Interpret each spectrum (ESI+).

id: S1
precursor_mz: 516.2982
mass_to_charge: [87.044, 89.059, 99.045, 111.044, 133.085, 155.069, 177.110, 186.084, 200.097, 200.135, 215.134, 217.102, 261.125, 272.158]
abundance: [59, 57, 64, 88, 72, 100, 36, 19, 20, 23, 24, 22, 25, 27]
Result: Small ions: 99.045 C5H7O2+, 89.059 C4H9O2+, 87.044 C4H7O2+. Formula: undetermined. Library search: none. Observed at 198 s.

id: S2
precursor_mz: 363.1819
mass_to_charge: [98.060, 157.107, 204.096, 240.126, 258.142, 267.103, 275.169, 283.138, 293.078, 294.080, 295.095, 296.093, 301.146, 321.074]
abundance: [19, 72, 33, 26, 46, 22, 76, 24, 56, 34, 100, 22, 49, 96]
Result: Formula: undetermined. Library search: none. Observed at 198 s.

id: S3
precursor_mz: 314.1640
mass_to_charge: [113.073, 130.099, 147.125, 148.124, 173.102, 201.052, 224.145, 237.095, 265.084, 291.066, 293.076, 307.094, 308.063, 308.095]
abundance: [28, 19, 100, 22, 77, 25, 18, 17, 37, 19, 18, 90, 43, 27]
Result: Formula: undetermined. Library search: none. Observed at 202 s.

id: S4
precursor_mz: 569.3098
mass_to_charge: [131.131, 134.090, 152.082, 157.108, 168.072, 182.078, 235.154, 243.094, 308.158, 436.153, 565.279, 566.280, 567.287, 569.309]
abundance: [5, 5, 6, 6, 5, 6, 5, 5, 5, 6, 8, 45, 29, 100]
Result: Tentative composition C24H50NaO13+. This ion alone may not settle the call. Observed at 204 s.

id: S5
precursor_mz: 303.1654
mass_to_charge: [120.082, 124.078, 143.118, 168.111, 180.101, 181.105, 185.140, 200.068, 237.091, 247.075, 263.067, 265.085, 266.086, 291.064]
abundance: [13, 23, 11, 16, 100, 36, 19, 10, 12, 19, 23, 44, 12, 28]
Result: Small ions: 143.118 C7H15N2O+. Formula: undetermined. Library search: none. Observed at 211 s.

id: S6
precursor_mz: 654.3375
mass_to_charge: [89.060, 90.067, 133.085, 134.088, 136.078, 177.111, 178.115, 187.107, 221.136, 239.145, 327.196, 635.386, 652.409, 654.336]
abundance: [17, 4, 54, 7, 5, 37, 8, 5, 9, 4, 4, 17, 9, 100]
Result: Small ions: 89.060 C4H9O2+. Formula: undetermined. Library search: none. Observed at 214 s.

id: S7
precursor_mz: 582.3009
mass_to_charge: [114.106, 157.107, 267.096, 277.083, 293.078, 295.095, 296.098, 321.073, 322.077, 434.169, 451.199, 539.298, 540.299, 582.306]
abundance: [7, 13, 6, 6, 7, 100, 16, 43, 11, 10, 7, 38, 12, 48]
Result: Likely formula C29H39N7O6 ([M+H]+, ion C29H40N7O6+). Class: 2-arylbenzofuran flavonoids. Confidence 0.79. Observed at 220 s.
Chance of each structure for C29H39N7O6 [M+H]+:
  COc1cc(C2Oc3ccc(C=CC(=O)NCCCCNC(N)=O)cc3C2C(=O)NCCCCNC(=N)N)ccc1O (in silico) 0.17
  not listed 0.83
Peak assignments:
  157.107 C6H13N4O+
  434.169 C24H24N3O5+
  539.298 C28H39N6O5+ (loss of HNCO)
  582.306 precursor

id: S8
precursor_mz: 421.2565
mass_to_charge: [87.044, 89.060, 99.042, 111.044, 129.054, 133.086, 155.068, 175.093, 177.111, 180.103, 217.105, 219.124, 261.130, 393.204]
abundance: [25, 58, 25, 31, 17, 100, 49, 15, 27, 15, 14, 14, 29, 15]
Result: Tentative composition C24H37O6+. Confidence 0.54. Observed at 222 s.
Peak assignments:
  87.044 C4H7O2+
  99.042 C5H7O2+
  111.044 C6H7O2+
  129.054 C6H9O3+
  217.105 C10H17O5+
  219.124 C10H19O5+

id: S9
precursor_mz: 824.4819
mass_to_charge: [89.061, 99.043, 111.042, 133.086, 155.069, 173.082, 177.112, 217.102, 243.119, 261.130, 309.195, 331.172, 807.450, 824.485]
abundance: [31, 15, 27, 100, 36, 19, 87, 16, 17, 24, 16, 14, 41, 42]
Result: Tentative composition C36H74NO19+. Confidence 0.50. Observed at 222 s.
Peak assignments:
  99.043 C5H7O2+
  133.086 C6H13O3+
  155.069 C8H11O3+
  177.112 C8H17O4+
  217.102 C17H13+
  261.130 C12H21O6+
  331.172 C16H27O7+
  807.450 C36H71O19+ (loss of NH3)
  824.485 precursor

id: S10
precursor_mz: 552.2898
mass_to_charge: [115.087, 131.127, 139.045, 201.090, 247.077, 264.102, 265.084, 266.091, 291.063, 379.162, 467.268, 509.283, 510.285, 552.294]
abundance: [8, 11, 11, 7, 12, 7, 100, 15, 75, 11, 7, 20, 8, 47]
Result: Neutral losses: HNCO to 509.283. Small ions: 115.087 C5H11N2O+. Formula: undetermined. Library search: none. Observed at 223 s.

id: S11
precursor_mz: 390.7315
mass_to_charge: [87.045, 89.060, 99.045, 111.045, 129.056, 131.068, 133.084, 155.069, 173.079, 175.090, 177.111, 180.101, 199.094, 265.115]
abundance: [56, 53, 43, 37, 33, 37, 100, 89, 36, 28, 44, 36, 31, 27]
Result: Small ions: 99.045 C5H7O2+, 89.060 C4H9O2+. Formula: undetermined. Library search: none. Observed at 224 s.

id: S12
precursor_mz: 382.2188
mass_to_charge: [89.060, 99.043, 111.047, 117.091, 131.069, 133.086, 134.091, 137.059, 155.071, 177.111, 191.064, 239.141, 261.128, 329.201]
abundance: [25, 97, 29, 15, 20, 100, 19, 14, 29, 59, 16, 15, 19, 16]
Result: Tentative composition C20H32NO6+. Confidence 0.52. Observed at 224 s.
Peak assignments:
  89.060 C4H9O2+
  99.043 C5H7O2+
  117.091 C6H13O2+
  131.069 C6H11O3+
  133.086 C6H13O3+
  137.059 C8H9O2+
  155.071 C8H11O3+
  177.111 C8H17O4+
  239.141 C17H19O+

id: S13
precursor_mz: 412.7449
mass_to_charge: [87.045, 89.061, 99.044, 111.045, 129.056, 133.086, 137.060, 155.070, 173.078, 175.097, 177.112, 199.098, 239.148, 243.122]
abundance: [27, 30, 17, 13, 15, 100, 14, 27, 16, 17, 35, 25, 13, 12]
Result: Small ions: 111.045 C6H7O2+, 89.061 C4H9O2+. Formula: undetermined. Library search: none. Observed at 227 s.

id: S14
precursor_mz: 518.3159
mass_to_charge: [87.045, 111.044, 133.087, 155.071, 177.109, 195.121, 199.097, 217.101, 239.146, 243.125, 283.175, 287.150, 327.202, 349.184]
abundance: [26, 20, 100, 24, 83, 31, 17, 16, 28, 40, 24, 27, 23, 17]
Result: Tentative composition C22H48NO12+. This spectrum alone may not be enough to confirm it. Confidence 0.55. Observed at 227 s.
Peak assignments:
  111.044 C6H7O2+
  195.121 C8H19O5+
  199.097 C10H15O4+
  217.101 C17H13+
  283.175 C12H27O7+
  327.202 C14H31O8+

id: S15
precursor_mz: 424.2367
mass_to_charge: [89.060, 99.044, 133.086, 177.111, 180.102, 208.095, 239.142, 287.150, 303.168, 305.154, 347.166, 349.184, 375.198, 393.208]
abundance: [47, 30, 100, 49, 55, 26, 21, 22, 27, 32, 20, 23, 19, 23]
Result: Small ions: 89.060 C4H9O2+. Formula: undetermined. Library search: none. Observed at 227 s.

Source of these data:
The study covers: Homo sapiens, Bacteria
Mass spectrometer: Orbitrap Fusion
Preparation in this study: Fecal samples; TMT MS3 quantitative proteomics on Orbitrap Fusion; metabolomics by LC-MS/MS on Bruker Maxis qTOF.
Data set: UC Severity Multiomics MSV000082094
